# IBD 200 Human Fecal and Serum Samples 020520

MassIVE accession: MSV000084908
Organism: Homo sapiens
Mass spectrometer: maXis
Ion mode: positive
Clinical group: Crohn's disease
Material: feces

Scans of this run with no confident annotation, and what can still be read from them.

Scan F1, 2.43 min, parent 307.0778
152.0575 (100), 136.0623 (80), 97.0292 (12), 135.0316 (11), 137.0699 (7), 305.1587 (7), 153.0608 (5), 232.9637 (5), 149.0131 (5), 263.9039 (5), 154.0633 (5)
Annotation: Low-mass fragments fit 136.0623 C5H6N5+, 97.0292 C5H5O2+. Often a marker: 136.0623 (protonated adenine); isomers are possible. Formula: undetermined. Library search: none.

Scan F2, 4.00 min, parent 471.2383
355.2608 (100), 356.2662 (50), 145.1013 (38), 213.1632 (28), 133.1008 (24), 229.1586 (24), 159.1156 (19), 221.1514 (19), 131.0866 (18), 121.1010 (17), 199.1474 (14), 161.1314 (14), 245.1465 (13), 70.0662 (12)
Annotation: Low-mass fragments fit 145.1013 C11H13+, 131.0866 C10H11+, 121.1010 C9H13+. Formula: undetermined. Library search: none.

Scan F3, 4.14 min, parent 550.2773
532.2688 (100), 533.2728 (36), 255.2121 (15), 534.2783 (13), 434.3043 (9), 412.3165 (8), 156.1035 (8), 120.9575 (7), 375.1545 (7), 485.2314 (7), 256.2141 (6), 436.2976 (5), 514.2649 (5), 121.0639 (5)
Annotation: The ion is C27H45NNaO7S+. This ion alone may not settle the call.

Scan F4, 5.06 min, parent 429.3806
412.3578 (100, C28H46NO+ loss of NH3), 429.3845 (56, C28H49N2O+ precursor), 413.3620 (38), 72.0813 (23, C4H10N+), 414.3647 (6), 161.1314 (4), 121.1014 (4, C9H13+), 89.1077 (4), 109.1016 (3), 215.1837 (3), 201.1618 (3), 107.0851 (2), 133.1019 (2), 229.1955 (2)
Annotation: Best ion formula, uncertain: C28H49N2O+.
Candidates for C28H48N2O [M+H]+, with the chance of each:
  CC(CCC(=O)NCCCCN)C1CCC2C3CCC4CC=CCC4(C)C3CCC12C (in silico) (13%)
  none of these (87%)

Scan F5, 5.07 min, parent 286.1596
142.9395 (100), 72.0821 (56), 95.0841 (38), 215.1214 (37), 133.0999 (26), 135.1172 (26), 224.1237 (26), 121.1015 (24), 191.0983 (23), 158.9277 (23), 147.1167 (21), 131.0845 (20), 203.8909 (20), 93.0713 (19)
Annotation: Low-mass fragments fit 147.1167 C11H15+, 135.1172 C10H15+, 121.1015 C9H13+. Formula: undetermined. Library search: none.

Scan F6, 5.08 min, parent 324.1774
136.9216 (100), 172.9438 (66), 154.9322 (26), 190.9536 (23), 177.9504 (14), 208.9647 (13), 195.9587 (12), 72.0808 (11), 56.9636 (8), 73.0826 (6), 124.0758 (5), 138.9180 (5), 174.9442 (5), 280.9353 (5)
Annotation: Low-mass fragments fit 124.0758 C7H10NO+, 72.0808 C4H10N+. Formula: undetermined. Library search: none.

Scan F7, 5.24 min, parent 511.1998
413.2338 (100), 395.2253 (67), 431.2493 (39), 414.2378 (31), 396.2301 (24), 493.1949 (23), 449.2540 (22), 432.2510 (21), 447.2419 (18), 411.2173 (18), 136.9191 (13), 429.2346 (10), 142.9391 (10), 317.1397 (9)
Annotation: Precursor loses H2O to 493.1949. Formula: undetermined. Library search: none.

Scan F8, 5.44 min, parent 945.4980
357.2794 (100, C24H37O2+), 358.2831 (24), 375.2902 (16, C24H39O3+), 359.2869 (5), 339.2674 (5), 376.2897 (4), 767.5804 (3), 749.5696 (2)
Annotation: Tentatively Ursodeoxycholic acid 3-sulfate, CC(CCC(=O)O)C1CCC2C3C(O)CC4CC(OS(=O)(=O)O)CCC4(C)C3CCC12C or a related isomer (C24H40O7S, [2M+H]+). This ion alone may not settle the call.

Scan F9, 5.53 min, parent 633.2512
299.1386 (100, C14H21NO6+•), 633.2554 (37, C33H37N4O9+ precursor), 429.1615 (26, C17H25N4O9+), 300.1435 (17), 327.1339 (16, C18H19N2O4+), 427.1454 (14), 205.0989 (13), 286.1303 (12, C13H20NO6+), 301.1172 (11, C13H19NO7+•), 255.1156 (11), 515.2327 (9), 268.1241 (8), 328.1385 (8), 573.1699 (7)
Annotation: Best ion formula, uncertain: C33H37N4O9+.
